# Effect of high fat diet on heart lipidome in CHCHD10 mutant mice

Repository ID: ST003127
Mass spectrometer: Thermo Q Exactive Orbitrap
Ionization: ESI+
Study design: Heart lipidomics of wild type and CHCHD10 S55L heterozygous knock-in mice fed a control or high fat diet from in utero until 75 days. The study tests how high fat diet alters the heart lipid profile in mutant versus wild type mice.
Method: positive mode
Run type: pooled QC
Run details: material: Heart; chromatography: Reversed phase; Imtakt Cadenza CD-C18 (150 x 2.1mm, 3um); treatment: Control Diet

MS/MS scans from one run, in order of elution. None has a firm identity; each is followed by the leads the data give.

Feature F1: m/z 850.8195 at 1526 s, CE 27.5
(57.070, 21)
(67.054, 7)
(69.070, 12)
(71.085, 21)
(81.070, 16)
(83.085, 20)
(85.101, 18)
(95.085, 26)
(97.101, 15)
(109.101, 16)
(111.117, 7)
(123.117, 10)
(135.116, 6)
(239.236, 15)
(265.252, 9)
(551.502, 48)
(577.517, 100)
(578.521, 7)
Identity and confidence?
Peaks explained: 551.502 C35H67O4+, 95.085 C7H11+. Tentative composition C54H108NO5+. The spectrum may be mixed.

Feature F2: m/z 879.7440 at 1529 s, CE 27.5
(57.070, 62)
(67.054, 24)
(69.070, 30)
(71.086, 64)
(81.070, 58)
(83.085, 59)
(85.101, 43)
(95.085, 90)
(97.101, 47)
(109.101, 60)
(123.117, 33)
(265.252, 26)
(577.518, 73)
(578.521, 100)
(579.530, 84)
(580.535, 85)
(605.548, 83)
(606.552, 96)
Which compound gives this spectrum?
Assigned ions: 579.530 C35H72NaO4+, 109.101 C8H13+, 95.085 C7H11+, 83.085 C6H11+, 71.086 C5H11+, 57.070 C4H9+. Tentative composition C55H100NaO6+. The spectrum may be mixed.

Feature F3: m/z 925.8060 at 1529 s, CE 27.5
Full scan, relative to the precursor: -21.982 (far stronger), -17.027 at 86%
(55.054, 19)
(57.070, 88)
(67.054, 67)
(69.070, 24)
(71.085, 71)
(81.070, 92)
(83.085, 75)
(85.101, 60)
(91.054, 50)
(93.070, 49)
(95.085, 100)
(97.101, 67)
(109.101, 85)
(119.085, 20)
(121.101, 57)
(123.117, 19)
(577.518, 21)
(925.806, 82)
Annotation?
Tentative composition C59H106NO6+.

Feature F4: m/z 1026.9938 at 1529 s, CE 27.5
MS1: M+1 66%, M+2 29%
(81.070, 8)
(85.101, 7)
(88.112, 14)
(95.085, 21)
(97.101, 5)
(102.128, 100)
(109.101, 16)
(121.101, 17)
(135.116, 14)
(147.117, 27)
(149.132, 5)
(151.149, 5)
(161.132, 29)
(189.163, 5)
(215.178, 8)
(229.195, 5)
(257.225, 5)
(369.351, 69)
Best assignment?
Small ions: 161.132 C12H17+, 147.117 C11H15+, 135.116 C10H15+, 121.101 C9H13+, 109.101 C8H13+, 102.128 C6H16N+, 95.085 C7H11+, 88.112 C5H14N+.

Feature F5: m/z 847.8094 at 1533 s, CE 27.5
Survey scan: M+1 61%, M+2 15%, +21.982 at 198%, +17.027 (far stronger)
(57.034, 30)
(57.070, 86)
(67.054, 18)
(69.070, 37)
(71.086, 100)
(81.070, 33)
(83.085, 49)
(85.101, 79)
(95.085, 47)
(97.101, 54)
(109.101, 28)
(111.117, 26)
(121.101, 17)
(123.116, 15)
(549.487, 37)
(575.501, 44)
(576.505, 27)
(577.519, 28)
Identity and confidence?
Assigned ions: 85.101 C6H13+, 71.086 C5H11+, 57.070 C4H9+. Tentative composition C55H107O5+.

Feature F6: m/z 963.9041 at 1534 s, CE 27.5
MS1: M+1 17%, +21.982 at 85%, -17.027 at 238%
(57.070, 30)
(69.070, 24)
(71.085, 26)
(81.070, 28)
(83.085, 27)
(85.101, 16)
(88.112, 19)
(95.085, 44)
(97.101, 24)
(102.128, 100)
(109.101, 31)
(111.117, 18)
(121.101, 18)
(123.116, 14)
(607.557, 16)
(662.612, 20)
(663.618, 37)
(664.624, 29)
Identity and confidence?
Tentative composition C60H119N2O6+. This ion alone may not settle the call.

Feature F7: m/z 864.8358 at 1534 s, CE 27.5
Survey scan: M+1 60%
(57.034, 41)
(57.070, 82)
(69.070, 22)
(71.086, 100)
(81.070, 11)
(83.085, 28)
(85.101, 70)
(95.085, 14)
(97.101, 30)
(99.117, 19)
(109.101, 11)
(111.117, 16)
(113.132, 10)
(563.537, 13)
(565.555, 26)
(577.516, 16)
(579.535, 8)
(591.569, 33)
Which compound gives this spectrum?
Main product ions: 85.101 C6H13+, 71.086 C5H11+, 57.070 C4H9+. Tentative composition C55H110NO5+.

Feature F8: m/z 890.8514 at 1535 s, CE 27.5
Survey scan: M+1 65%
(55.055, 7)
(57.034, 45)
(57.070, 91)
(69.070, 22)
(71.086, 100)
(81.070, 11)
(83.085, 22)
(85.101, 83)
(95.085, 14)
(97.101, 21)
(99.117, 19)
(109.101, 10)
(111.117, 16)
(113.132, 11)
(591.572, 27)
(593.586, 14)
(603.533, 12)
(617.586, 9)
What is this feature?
Tentative composition C57H112NO5+.
